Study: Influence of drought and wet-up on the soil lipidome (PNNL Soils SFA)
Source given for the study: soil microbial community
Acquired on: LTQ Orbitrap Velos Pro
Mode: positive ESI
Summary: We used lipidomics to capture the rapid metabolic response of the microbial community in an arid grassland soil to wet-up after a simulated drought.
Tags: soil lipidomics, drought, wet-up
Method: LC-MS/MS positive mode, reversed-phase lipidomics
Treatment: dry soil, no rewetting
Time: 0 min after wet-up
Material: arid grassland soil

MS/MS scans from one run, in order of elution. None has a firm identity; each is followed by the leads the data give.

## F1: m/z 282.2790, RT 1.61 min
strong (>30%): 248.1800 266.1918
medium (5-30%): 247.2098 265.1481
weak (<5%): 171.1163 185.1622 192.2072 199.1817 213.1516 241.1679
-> Tentative composition C18H36NO+. This scan alone may not settle the call. Some main peaks are unassigned, so the spectrum may be mixed.

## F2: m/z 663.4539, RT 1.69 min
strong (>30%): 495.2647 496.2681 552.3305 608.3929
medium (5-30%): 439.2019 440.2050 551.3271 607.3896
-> Ion formula C42H64O4P+; adduct and structure open. Some main peaks are unassigned, so the spectrum may be mixed.

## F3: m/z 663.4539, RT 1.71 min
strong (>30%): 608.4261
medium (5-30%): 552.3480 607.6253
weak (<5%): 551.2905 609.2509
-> Ion formula C42H64O4P+; adduct and structure open. This scan alone may not settle the call.

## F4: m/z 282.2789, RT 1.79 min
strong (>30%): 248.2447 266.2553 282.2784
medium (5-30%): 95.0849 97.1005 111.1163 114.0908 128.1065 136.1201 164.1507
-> Ion formula C18H36NO+; adduct and structure open. Some main peaks are unassigned, so the spectrum may be mixed.

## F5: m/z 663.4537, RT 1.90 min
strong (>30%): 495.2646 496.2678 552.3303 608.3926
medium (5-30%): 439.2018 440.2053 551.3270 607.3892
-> Ion formula C42H64O4P+; adduct and structure open. Some main peaks are unassigned, so the spectrum may be mixed.

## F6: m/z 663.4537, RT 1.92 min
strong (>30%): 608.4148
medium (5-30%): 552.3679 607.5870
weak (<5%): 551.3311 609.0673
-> [M+H]+ of C42H63O4P, probably Tris(2,4-di-tert-butylphenyl)phosphate, CC(C)(C)c1ccc(OP(=O)(Oc2ccc(C(C)(C)C)cc2C(C)(C)C)Oc2ccc(C(C)(C)C)cc2C(C)(C)C)c(C(C)(C)C)c1. Class: Organic phosphoric acids and derivatives. This scan alone may not settle the call.
Possible structures for C42H63O4P [M+H]+ (probability): Tris(2,4-di-tert-butylphenyl)phosphate, CC(C)(C)c1ccc(OP(=O)(Oc2ccc(C(C)(C)C)cc2C(C)(C)C)Oc2ccc(C(C)(C)C)cc2C(C)(C)C)c(C(C)(C)C)c1, p=0.77; none of these, p=0.23

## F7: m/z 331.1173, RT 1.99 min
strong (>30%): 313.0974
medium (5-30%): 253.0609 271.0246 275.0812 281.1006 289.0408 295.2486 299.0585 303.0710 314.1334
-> Ion formula C18H19O6+; adduct and structure open. This scan alone may not settle the call.

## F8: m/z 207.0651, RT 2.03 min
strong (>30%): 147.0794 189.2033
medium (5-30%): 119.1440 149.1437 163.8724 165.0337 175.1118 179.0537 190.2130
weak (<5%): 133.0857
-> Ion formula C11H11O4+; adduct and structure open. This scan alone may not settle the call. Some main peaks are unassigned, so the spectrum may be mixed.
